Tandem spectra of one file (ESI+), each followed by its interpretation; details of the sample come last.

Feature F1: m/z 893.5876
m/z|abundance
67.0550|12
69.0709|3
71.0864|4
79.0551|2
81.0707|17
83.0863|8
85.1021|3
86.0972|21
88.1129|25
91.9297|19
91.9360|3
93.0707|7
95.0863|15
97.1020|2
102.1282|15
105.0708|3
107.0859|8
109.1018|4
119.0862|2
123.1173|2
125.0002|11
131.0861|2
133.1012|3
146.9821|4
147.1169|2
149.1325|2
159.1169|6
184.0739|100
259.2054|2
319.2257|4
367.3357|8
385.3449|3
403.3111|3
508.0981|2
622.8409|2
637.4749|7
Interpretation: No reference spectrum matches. Formula: undetermined. Low-mass fragments fit 107.0859 C8H11+, 102.1282 C6H16N+, 95.0863 C7H11+, 93.0707 C7H9+, 88.1129 C5H14N+, 86.0972 C5H12N+, 83.0863 C6H11+, 81.0707 C6H9+, 67.0550 C5H7+. RT = 14.7 min

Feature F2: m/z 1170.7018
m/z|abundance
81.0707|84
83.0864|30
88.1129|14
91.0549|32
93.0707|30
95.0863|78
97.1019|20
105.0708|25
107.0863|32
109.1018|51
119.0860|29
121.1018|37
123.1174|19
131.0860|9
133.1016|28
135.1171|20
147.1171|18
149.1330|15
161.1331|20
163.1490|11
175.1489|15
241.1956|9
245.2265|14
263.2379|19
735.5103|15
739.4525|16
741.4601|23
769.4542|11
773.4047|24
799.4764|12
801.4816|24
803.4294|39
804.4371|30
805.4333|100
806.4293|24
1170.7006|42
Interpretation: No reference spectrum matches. Formula: undetermined. Low-mass fragments fit 163.1490 C12H19+, 161.1331 C12H17+, 149.1330 C11H17+, 133.1016 C10H13+, 131.0860 C10H11+, 123.1174 C9H15+, 121.1018 C9H13+, 119.0860 C9H11+, 109.1018 C8H13+, 107.0863 C8H11+, 105.0708 C8H9+, 97.1019 C7H13+, 95.0863 C7H11+, 93.0707 C7H9+, 91.0549 C7H7+, 88.1129 C5H14N+, 83.0864 C6H11+, 81.0707 C6H9+. RT = 14.7 min

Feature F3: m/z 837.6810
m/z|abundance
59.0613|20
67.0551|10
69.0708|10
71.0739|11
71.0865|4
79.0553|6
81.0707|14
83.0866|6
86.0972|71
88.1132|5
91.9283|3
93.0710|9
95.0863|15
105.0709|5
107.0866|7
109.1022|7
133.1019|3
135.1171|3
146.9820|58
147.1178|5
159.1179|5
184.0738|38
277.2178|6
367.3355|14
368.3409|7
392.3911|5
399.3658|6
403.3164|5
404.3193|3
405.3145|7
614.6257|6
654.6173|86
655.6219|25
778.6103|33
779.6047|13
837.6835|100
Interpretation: Ion C47H95N2NaO6P+, likely [M+Na]+ of C47H95N2O6P; structure open. Likely class: Sphingolipids. (p = 0.88). RT = 14.7 min.
Peaks: 837.6835 C47H95N2NaO6P+ precursor | 779.6047 C43H85N2NaO6P+ (C4H10 lost) | 778.6103 C44H86NNaO6P+ (C3H9N lost) | 399.3658 C28H47O+ | 277.2178 C18H29O2+ | 159.1179 C12H15+ | 147.1178 C11H15+ | 109.1022 C8H13+ | 107.0866 C8H11+ | 105.0709 C8H9+ | 95.0863 C7H11+ | 93.0710 C7H9+ | 88.1132 C5H14N+ | 86.0972 C5H12N+ | 83.0866 C6H11+ | 81.0707 C6H9+ | 79.0553 C6H7+ | 71.0865 C5H11+ | 69.0708 C5H9+ | 67.0551 C5H7+ | 59.0613 C2H7N2+

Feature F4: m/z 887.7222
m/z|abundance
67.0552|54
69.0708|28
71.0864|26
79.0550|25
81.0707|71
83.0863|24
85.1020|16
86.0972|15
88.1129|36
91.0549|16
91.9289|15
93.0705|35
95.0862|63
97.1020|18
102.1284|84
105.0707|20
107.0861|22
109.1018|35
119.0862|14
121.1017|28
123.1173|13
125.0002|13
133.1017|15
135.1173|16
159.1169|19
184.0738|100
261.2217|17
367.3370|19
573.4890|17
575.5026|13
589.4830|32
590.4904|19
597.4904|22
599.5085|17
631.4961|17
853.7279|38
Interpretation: A weak lead: PC 42:2, C50H96NO8P, [M+NH4]+. Another ion of the same compound would help confirm this. (p = 0.56). RT = 14.7 min.
Peaks: 261.2217 C18H29O+ | 159.1169 C12H15+ | 135.1173 C10H15+ | 133.1017 C10H13+ | 123.1173 C9H15+ | 121.1017 C9H13+ | 119.0862 C9H11+ | 109.1018 C8H13+ | 107.0861 C8H11+ | 105.0707 C8H9+ | 102.1284 C6H16N+ | 97.1020 C7H13+ | 95.0862 C7H11+ | 93.0705 C7H9+ | 91.0549 C7H7+ | 88.1129 C5H14N+ | 86.0972 C5H12N+ | 85.1020 C6H13+ | 83.0863 C6H11+ | 81.0707 C6H9+ | 79.0550 C6H7+ | 71.0864 C5H11+ | 69.0708 C5H9+ | 67.0552 C5H7+

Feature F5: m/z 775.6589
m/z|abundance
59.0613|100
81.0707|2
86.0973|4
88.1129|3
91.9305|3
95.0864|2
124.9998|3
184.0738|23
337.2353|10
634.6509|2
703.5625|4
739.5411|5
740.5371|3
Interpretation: Tentative composition C47H87N2O6+. Another ion of the same compound would help confirm this. (p = 0.86). RT = 14.7 min.
Peaks: 337.2353 C15H33N2O6+ | 86.0973 C5H12N+ | 59.0613 C2H7N2+

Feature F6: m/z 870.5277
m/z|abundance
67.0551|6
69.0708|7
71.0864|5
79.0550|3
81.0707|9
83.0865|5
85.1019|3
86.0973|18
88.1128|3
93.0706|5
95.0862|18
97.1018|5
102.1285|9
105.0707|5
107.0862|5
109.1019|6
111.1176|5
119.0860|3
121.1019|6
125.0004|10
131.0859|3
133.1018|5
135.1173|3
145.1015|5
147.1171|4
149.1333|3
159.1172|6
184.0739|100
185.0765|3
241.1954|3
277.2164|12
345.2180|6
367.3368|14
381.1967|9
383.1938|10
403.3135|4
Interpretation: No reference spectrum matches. Formula: undetermined. Low-mass fragments fit 133.1018 C10H13+, 121.1019 C9H13+, 109.1019 C8H13+, 105.0707 C8H9+, 102.1285 C6H16N+, 97.1018 C7H13+, 95.0862 C7H11+, 93.0706 C7H9+, 86.0973 C5H12N+, 83.0865 C6H11+, 81.0707 C6H9+, 69.0708 C5H9+, 67.0551 C5H7+. RT = 14.7 min

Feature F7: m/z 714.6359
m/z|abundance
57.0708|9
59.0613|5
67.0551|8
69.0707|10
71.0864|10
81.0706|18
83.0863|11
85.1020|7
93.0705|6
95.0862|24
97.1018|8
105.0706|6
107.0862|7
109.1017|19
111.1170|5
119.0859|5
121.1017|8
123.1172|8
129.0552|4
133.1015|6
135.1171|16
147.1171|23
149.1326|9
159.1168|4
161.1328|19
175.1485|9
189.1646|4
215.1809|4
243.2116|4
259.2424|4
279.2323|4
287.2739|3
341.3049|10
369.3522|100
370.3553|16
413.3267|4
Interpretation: Tentative composition C46H84NO4+. (p = 0.76). RT = 14.7 min.
Peaks: 369.3522 C27H45+ | 341.3049 C21H41O3+ | 243.2116 C18H27+ | 215.1809 C16H23+ | 175.1485 C13H19+ | 161.1328 C12H17+ | 149.1326 C11H17+ | 147.1171 C11H15+ | 135.1171 C10H15+ | 133.1015 C10H13+ | 123.1172 C9H15+ | 121.1017 C9H13+ | 119.0859 C9H11+ | 111.1170 C8H15+ | 109.1017 C8H13+ | 107.0862 C8H11+ | 105.0706 C8H9+ | 97.1018 C7H13+ | 95.0862 C7H11+ | 93.0705 C7H9+ | 85.1020 C6H13+ | 83.0863 C6H11+ | 81.0706 C6H9+ | 71.0864 C5H11+ | 69.0707 C5H9+ | 67.0551 C5H7+ | 57.0708 C4H9+

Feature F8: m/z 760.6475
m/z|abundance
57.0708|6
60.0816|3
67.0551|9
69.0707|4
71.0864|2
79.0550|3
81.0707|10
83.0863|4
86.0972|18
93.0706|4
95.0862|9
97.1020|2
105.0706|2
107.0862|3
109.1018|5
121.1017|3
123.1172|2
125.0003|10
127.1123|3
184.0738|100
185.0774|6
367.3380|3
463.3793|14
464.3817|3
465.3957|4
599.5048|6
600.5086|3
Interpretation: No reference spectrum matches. Formula: undetermined. Low-mass fragments fit 109.1018 C8H13+, 95.0862 C7H11+, 86.0972 C5H12N+, 81.0707 C6H9+, 67.0551 C5H7+, 57.0708 C4H9+. RT = 14.7 min

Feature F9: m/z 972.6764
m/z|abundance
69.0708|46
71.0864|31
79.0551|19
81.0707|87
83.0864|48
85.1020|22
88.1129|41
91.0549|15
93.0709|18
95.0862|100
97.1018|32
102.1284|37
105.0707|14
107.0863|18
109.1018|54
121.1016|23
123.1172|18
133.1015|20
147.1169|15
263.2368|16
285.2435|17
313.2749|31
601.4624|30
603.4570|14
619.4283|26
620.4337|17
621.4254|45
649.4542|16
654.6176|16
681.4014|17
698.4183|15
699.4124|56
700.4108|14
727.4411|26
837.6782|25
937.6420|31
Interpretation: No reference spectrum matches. Formula: undetermined. Neutral losses: H2O + NH3 to 937.6420. Low-mass fragments fit 123.1172 C9H15+, 121.1016 C9H13+, 109.1018 C8H13+, 107.0863 C8H11+, 105.0707 C8H9+, 102.1284 C6H16N+, 97.1018 C7H13+, 95.0862 C7H11+, 93.0709 C7H9+, 91.0549 C7H7+, 88.1129 C5H14N+, 85.1020 C6H13+, 83.0864 C6H11+, 81.0707 C6H9+, 79.0551 C6H7+, 71.0864 C5H11+, 69.0708 C5H9+. RT = 14.7 min

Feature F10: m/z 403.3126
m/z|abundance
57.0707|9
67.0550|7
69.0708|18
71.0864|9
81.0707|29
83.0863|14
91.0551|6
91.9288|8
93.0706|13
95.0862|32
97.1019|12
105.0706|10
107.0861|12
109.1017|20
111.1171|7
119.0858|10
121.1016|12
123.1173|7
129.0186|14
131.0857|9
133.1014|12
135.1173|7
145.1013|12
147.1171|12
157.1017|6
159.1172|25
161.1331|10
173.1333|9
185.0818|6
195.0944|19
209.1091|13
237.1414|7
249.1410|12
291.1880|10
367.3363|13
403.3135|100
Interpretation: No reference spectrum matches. Ranked ion formulas (unconfirmed): C28H39N2+ 0.14. Neutral losses: HCl to 367.3363. Low-mass fragments fit 135.1173 C10H15+, 123.1173 C9H15+, 121.1016 C9H13+, 111.1171 C8H15+, 109.1017 C8H13+, 107.0861 C8H11+, 105.0706 C8H9+, 97.1019 C7H13+, 95.0862 C7H11+, 93.0706 C7H9+, 91.0551 C7H7+, 83.0863 C6H11+, 81.0707 C6H9+, 71.0864 C5H11+, 69.0708 C5H9+, 67.0550 C5H7+, 57.0707 C4H9+. RT = 14.7 min

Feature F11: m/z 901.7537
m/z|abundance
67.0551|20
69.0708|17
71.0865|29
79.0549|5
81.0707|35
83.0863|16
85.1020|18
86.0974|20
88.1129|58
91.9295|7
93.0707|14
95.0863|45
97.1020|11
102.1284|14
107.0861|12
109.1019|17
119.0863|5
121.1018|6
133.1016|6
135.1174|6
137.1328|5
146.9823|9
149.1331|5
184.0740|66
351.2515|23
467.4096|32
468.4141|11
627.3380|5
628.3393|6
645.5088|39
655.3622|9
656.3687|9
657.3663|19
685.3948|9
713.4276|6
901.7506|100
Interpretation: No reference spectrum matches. Formula: undetermined. Low-mass fragments fit 149.1331 C11H17+, 135.1174 C10H15+, 133.1016 C10H13+, 121.1018 C9H13+, 119.0863 C9H11+, 109.1019 C8H13+, 107.0861 C8H11+, 102.1284 C6H16N+, 97.1020 C7H13+, 95.0863 C7H11+, 93.0707 C7H9+, 88.1129 C5H14N+, 86.0974 C5H12N+, 85.1020 C6H13+, 83.0863 C6H11+, 81.0707 C6H9+, 79.0549 C6H7+, 71.0865 C5H11+, 69.0708 C5H9+, 67.0551 C5H7+. RT = 14.7 min

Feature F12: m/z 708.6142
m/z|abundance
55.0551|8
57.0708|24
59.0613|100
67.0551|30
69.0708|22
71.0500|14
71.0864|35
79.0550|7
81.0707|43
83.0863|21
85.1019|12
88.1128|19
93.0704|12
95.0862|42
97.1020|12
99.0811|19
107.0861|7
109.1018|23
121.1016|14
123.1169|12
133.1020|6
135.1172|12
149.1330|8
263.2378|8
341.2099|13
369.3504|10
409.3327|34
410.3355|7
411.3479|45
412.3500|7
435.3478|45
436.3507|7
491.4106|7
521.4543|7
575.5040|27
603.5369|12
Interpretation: Composition C43H82NO6+; not identified further. Likely class: Glycerolipids. (p = 0.99). RT = 14.8 min.
Peaks: 603.5369 C39H71O4+ | 575.5040 C37H67O4+ | 491.4106 C31H55O4+ | 435.3478 C27H47O4+ | 411.3479 C25H47O4+ | 409.3327 C25H45O4+ | 263.2378 C18H31O+ | 149.1330 C11H17+ | 135.1172 C10H15+ | 133.1020 C10H13+ | 123.1169 C9H15+ | 121.1016 C9H13+ | 109.1018 C8H13+ | 107.0861 C8H11+ | 99.0811 C6H11O+ | 97.1020 C7H13+ | 95.0862 C7H11+ | 93.0704 C7H9+ | 85.1019 C6H13+ | 83.0863 C6H11+ | 81.0707 C6H9+ | 79.0550 C6H7+ | 71.0864 C5H11+ | 71.0500 C4H7O+ | 69.0708 C5H9+ | 67.0551 C5H7+ | 57.0708 C4H9+ | 55.0551 C4H7+

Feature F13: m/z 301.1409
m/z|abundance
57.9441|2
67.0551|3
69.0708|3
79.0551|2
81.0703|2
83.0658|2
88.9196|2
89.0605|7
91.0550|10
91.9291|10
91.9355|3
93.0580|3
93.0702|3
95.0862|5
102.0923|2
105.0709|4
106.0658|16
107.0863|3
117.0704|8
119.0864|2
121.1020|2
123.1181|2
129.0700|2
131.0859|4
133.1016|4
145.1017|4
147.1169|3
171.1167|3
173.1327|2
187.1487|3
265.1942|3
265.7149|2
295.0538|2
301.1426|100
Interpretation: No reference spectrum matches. Formula: undetermined. Low-mass fragments fit 145.1017 C11H13+, 133.1016 C10H13+, 123.1181 C9H15+, 121.1020 C9H13+, 119.0864 C9H11+, 117.0704 C9H9+, 107.0863 C8H11+, 106.0658 C7H8N+, 105.0709 C8H9+, 95.0862 C7H11+, 93.0702 C7H9+, 91.0550 C7H7+, 89.0605 C4H9O2+, 81.0703 C6H9+, 79.0551 C6H7+, 69.0708 C5H9+, 67.0551 C5H7+. RT = 14.8 min

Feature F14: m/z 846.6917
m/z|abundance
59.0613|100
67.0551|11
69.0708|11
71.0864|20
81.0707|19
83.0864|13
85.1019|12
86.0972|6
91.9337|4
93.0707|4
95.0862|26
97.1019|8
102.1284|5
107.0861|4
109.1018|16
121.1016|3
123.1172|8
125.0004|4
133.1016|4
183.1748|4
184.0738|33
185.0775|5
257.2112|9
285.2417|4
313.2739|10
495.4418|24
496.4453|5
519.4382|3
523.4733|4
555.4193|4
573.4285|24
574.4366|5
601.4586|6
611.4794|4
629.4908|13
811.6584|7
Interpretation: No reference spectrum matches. Formula: undetermined. Low-mass fragments fit 123.1172 C9H15+, 109.1018 C8H13+, 97.1019 C7H13+, 95.0862 C7H11+, 86.0972 C5H12N+, 85.1019 C6H13+, 83.0864 C6H11+, 81.0707 C6H9+, 71.0864 C5H11+, 69.0708 C5H9+, 67.0551 C5H7+, 59.0613 C2H7N2+. RT = 14.8 min

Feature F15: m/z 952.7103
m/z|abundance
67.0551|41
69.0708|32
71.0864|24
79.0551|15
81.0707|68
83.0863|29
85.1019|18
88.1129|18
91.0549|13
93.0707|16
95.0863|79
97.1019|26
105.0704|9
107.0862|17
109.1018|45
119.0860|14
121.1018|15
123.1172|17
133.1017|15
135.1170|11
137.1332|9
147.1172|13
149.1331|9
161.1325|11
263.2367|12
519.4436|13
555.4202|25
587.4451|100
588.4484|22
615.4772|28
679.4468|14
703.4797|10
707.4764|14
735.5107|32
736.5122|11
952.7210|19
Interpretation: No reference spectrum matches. Formula: undetermined. Low-mass fragments fit 149.1331 C11H17+, 137.1332 C10H17+, 133.1017 C10H13+, 123.1172 C9H15+, 121.1018 C9H13+, 119.0860 C9H11+, 109.1018 C8H13+, 107.0862 C8H11+, 105.0704 C8H9+, 97.1019 C7H13+, 95.0863 C7H11+, 93.0707 C7H9+, 91.0549 C7H7+, 88.1129 C5H14N+, 85.1019 C6H13+, 83.0863 C6H11+, 81.0707 C6H9+, 79.0551 C6H7+, 71.0864 C5H11+, 69.0708 C5H9+, 67.0551 C5H7+. RT = 14.8 min

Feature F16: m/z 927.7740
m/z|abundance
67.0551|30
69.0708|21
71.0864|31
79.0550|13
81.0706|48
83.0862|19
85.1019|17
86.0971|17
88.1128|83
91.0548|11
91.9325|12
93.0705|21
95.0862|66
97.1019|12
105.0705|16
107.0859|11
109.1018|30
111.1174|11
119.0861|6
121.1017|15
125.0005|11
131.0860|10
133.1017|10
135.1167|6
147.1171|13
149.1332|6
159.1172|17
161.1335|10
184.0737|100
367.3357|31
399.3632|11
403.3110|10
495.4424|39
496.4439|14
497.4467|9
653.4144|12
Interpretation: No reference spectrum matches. Formula: undetermined. Low-mass fragments fit 161.1335 C12H17+, 149.1332 C11H17+, 133.1017 C10H13+, 131.0860 C10H11+, 121.1017 C9H13+, 119.0861 C9H11+, 111.1174 C8H15+, 109.1018 C8H13+, 107.0859 C8H11+, 105.0705 C8H9+, 97.1019 C7H13+, 95.0862 C7H11+, 93.0705 C7H9+, 91.0548 C7H7+, 88.1128 C5H14N+, 86.0971 C5H12N+, 85.1019 C6H13+, 83.0862 C6H11+, 81.0706 C6H9+, 79.0550 C6H7+, 71.0864 C5H11+, 69.0708 C5H9+, 67.0551 C5H7+. RT = 14.8 min

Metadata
Organism: Homo sapiens
Acquired on: Q-Exactive
Preparation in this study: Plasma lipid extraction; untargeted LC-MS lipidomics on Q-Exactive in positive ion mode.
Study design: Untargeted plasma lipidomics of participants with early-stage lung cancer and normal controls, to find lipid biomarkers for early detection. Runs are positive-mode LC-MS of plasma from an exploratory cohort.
Clinical group: normal control
Material: plasma
Method: positive mode LC-MS, Q-Exactive
Dataset: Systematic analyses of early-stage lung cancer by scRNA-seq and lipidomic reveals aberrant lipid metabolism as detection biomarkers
